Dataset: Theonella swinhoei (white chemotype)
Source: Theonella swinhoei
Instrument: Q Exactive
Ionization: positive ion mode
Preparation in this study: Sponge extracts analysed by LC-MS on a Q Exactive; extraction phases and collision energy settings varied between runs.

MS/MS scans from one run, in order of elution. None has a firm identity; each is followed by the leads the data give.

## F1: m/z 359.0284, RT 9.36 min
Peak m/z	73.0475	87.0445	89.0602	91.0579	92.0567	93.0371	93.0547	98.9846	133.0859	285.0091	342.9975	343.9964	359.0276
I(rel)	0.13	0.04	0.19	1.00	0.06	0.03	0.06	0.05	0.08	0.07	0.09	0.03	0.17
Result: Small ions: 93.0547 C3H9O3+, 89.0602 C4H9O2+. Candidate ion formulas, none certain: C14H16ClN2O3S2+ (score 0.36, explains 71%). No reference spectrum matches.

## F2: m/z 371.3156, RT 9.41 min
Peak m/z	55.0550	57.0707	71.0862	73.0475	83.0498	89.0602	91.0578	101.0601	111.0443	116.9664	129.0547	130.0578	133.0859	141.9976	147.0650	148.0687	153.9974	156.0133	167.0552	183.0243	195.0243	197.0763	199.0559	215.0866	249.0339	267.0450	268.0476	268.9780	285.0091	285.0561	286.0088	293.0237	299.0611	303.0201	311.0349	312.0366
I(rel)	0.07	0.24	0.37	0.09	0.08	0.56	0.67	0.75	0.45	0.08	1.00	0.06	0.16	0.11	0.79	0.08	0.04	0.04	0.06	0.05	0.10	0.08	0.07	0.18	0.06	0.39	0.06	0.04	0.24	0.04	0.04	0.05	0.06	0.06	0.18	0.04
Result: Likely Di(2-ethylhexyl) adipate, CCCCC(CC)COC(=O)CCCCC(=O)OCC(CC)CCCC or a close isomer (C22H42O4, [M+H]+). Class: Fatty Acyls. Estimated probability 0.80.
Peak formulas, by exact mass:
- 55.0550 C4H7+
- 57.0707 C4H9+
- 71.0862 C5H11+
- 83.0498 C5H7O+
- 101.0601 C5H9O2+
- 111.0443 C6H7O2+
- 129.0547 C6H9O3+
- 147.0650 C6H11O4+
Candidates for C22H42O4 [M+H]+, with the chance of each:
- Di(2-ethylhexyl) adipate, CCCCC(CC)COC(=O)CCCCC(=O)OCC(CC)CCCC 0.30
- Dioctyl adipate, CCCCCCCCOC(=O)CCCCC(=O)OCCCCCCCC 0.07
- other 0.63

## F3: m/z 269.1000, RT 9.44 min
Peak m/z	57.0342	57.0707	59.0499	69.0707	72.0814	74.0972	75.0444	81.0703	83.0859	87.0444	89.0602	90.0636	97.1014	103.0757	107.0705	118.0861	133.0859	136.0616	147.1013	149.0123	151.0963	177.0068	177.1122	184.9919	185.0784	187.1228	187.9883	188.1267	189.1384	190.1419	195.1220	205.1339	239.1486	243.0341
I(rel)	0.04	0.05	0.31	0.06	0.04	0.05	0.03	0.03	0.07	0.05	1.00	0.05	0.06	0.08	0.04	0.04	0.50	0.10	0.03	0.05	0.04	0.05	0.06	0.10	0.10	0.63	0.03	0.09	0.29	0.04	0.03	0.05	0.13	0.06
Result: Small ions: 133.0859 C6H13O3+, 103.0757 C5H11O2+, 97.1014 C7H13+, 89.0602 C4H9O2+, 87.0444 C4H7O2+, 83.0859 C6H11+, 69.0707 C5H9+, 59.0499 C3H7O+. Formula: undetermined. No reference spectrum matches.

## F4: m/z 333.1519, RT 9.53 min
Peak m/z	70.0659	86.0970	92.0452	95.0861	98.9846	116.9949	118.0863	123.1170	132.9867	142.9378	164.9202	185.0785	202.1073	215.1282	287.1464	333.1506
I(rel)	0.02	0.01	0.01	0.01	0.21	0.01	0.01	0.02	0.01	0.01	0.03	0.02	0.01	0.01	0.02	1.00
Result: Small ions: 123.1170 C9H15+, 118.0863 C5H12NO2+, 70.0659 C4H8N+. Candidate ion formulas, none certain: C13H26NaO8+ (score 0.08, explains 45%). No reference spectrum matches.

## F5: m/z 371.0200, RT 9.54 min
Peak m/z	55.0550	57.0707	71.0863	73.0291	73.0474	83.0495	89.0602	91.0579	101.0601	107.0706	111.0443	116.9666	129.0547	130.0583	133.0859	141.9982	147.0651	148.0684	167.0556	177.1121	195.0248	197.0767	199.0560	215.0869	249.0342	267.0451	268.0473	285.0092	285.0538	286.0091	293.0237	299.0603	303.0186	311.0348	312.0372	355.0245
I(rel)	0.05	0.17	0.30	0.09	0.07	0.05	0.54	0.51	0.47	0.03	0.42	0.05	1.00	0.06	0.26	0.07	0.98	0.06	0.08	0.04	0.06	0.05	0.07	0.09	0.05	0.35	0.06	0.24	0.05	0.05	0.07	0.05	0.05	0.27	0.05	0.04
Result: Small ions: 129.0547 C6H9O3+, 111.0443 C6H7O2+, 101.0601 C5H9O2+, 89.0602 C4H9O2+, 73.0291 C3H5O2+, 71.0863 C5H11+. Formula: undetermined. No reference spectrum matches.

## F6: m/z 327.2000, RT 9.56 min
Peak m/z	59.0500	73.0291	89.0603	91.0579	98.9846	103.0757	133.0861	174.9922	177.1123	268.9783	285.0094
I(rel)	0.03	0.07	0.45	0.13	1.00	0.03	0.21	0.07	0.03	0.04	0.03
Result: Composition C14H31O8+; not identified further. Some main peaks are unassigned, so the spectrum may be mixed.

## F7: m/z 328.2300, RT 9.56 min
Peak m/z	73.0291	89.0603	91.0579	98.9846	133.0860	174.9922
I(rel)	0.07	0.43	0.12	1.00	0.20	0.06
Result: Small ions: 89.0603 C4H9O2+, 73.0291 C3H5O2+. Formula: undetermined. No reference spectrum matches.

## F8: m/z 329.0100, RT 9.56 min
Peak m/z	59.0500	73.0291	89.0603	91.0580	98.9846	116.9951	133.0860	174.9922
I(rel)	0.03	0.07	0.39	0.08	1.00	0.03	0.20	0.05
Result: Small ions: 89.0603 C4H9O2+, 73.0291 C3H5O2+. Formula: undetermined. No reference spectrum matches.
